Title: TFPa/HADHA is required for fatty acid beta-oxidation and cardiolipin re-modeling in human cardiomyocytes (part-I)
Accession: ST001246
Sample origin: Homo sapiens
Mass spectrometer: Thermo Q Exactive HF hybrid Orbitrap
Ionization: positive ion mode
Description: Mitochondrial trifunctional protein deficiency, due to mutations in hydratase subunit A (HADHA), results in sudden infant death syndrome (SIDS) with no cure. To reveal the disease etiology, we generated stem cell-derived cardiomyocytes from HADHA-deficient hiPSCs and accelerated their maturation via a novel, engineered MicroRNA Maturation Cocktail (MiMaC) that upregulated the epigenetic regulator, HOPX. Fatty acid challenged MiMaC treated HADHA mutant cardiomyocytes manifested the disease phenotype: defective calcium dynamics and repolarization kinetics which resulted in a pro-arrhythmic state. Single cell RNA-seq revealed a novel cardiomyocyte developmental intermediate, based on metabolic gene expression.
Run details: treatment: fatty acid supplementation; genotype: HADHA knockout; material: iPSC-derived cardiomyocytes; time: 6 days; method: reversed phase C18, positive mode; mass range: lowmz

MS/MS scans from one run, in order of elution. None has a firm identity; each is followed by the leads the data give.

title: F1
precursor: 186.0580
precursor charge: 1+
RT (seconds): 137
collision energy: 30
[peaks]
93.0571 = 118 [C6H7N+•]; 106.0651 = 612 [C7H8N+ loss of CH4O2S]; 168.0475 = 225 [C8H10NOS+ loss of H2O];
186.0579 = 10000 [C8H12NO2S+ (precursor)]
Result: Ion formula probably C8H12NO2S+. This spectrum alone may not be enough to confirm it.

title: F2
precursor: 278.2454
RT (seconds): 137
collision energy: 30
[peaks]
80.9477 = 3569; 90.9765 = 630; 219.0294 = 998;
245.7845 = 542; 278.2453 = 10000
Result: Ion formula C16H33NNaO+; adduct and structure open. This ion alone may not settle the call.

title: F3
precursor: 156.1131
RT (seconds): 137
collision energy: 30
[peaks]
84.0807 = 1306 [C5H10N+ loss of C2H4N2O]; 111.0916 = 10000 [C6H11N2+ loss of CH3NO]; 112.0756 = 540 [C6H10NO+ loss of CH4N2];
156.1132 = 1790 [C7H14N3O+ (precursor)]
Result: C7H14N3O+; most likely C7H13N3O as [M+H]+. No structure assigned.

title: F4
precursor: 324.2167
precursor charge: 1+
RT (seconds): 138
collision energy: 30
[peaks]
80.9478 = 414; 149.0234 = 10000 [C8H5O3+ loss of C10H25NO]; 205.0254 = 250;
205.0848 = 1498; 219.7514 = 351; 279.1572 = 218
Result: [M+NH4]+ of C18H26O4; a weak lead is 2-O-(3-methylbutyl) 1-O-pentyl benzene-1,2-dicarboxylate, CCCCCOC(=O)c1ccccc1C(=O)OCCC(C)C or something close to it.

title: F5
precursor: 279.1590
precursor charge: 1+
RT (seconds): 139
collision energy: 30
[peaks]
80.9480 = 252; 149.0232 = 10000 [C8H5O3+ loss of C8H18O]; 205.0856 = 204
Result: [M+H]+ of C16H22O4; a weak lead is Dibutyl phthalate, CCCCOC(=O)c1ccccc1C(=O)OCCCC or something close to it. Class: Benzene and substituted derivatives.
Ranked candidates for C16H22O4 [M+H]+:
Dibutyl phthalate, CCCCOC(=O)c1ccccc1C(=O)OCCCC: 44%
Diisobutyl phthalate, CC(C)COC(=O)c1ccccc1C(=O)OCC(C)C: 5%
Octyl hydrogen phthalate, CCCCCCCCOC(=O)c1ccccc1C(=O)O: 4%
not listed: 47%

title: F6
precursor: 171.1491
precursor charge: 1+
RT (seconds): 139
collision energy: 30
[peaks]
72.0445 = 3005 [C3H6NO+ loss of C6H13N]; 83.0855 = 781 [C6H11+ loss of C3H8N2O]; 85.9696 = 225;
89.0709 = 5259 [C3H9N2O+ loss of C6H10]; 103.8594 = 207; 171.1490 = 10000 [C9H19N2O+ (precursor)]
Result: C9H19N2O+; most likely C9H18N2O as [M+H]+. No structure assigned.
Ranked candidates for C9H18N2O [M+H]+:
3-Cyclohexyl-1,1-dimethylurea, CN(C)C(=O)NC1CCCCC1: 23%
not listed: 77%

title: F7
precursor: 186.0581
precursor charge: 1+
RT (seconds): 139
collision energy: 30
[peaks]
93.0573 = 120 [C6H7N+•]; 106.0651 = 620 [C7H8N+ loss of CH4O2S]; 168.0474 = 233 [C8H10NOS+ loss of H2O];
186.0580 = 10000 [C8H12NO2S+ (precursor)]
Result: Ion formula probably C8H12NO2S+. This spectrum alone may not be enough to confirm it.

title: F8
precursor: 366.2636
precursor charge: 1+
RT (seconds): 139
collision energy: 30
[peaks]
71.0856 = 535 [C5H11+]; 80.9478 = 1769; 88.0755 = 611 [C4H10NO+];
88.1120 = 10000 [C5H14N+]; 219.0249 = 678
Result: Ion formula probably C21H36NO4+.

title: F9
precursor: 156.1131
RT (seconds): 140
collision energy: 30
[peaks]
84.0808 = 1484 [C5H10N+ loss of C2H4N2O]; 111.0916 = 10000 [C6H11N2+ loss of CH3NO]; 112.0756 = 599 [C6H10NO+ loss of CH4N2];
156.1133 = 1721 [C7H14N3O+ (precursor)]
Result: C7H14N3O+; most likely C7H13N3O as [M+H]+. No structure assigned.

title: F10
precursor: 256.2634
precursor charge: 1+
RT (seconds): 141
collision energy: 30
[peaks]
71.0854 = 68 [C5H11+ loss of C11H23NO]; 74.0598 = 61 [C3H8NO+ loss of C13H26]; 80.9477 = 276;
88.0758 = 482 [C4H10NO+ loss of C12H24]; 102.0913 = 323 [C5H12NO+ loss of C11H22]; 110.1500 = 51;
256.2633 = 10000 [C16H34NO+ (precursor)]
Result: [M+H]+ of C16H33NO; probably Palmitamide, CCCCCCCCCCCCCCCC(N)=O or a near isomer.
Ranked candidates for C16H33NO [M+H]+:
Palmitamide, CCCCCCCCCCCCCCCC(N)=O: 84%
not listed: 16%

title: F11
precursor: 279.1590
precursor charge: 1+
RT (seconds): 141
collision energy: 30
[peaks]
80.9479 = 257; 149.0233 = 10000 [C8H5O3+ loss of C8H18O]; 205.0861 = 222
Result: [M+H]+ of C16H22O4; a weak lead is Dibutyl phthalate, CCCCOC(=O)c1ccccc1C(=O)OCCCC or something close to it.
Ranked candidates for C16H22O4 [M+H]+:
Dibutyl phthalate, CCCCOC(=O)c1ccccc1C(=O)OCCCC: 44%
Diisobutyl phthalate, CC(C)COC(=O)c1ccccc1C(=O)OCC(C)C: 5%
Octyl hydrogen phthalate, CCCCCCCCOC(=O)c1ccccc1C(=O)O: 4%
Butyl isobutyl phthalate, CCCCOC(=O)c1ccccc1C(=O)OCC(C)C: 3%
not listed: 44%

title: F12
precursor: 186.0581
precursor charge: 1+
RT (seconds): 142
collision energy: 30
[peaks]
93.0573 = 108 [C6H7N+•]; 106.0651 = 567 [C7H8N+ loss of CH4O2S]; 168.0474 = 221 [C8H10NOS+ loss of H2O];
186.0580 = 10000 [C8H12NO2S+ (precursor)]
Result: Ion formula probably C8H12NO2S+. This spectrum alone may not be enough to confirm it.

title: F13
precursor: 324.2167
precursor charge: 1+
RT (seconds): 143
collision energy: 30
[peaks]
80.9477 = 363; 149.0232 = 10000 [C8H5O3+ loss of C10H25NO]; 205.0861 = 1282;
219.7527 = 247; 236.2418 = 201
Result: C18H30NO4+; most likely C18H26O4 as [M+NH4]+. No structure assigned.
Ranked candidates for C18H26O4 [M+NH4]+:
1-O-butyl 2-O-hexyl benzene-1,2-dicarboxylate, CCCCCCOC(=O)c1ccccc1C(=O)OCCCC: 12%
not listed: 88%

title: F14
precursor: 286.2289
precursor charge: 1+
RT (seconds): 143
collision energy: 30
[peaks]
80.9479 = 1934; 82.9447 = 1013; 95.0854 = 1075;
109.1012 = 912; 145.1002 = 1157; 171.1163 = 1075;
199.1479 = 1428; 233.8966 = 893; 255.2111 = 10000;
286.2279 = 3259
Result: Low-mass fragments fit 171.1163 C13H15+, 109.1012 C8H13+, 95.0854 C7H11+.

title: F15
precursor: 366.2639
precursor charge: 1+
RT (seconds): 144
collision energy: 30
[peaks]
71.0854 = 453 [C5H11+]; 71.9075 = 342; 80.9480 = 1895;
82.9449 = 492; 88.0758 = 515 [C4H10NO+]; 88.1121 = 10000 [C5H14N+];
134.0587 = 353; 218.8690 = 371; 219.0352 = 603
Result: Ion formula C21H36NO4+; adduct and structure open. A better scan would help confirm this.
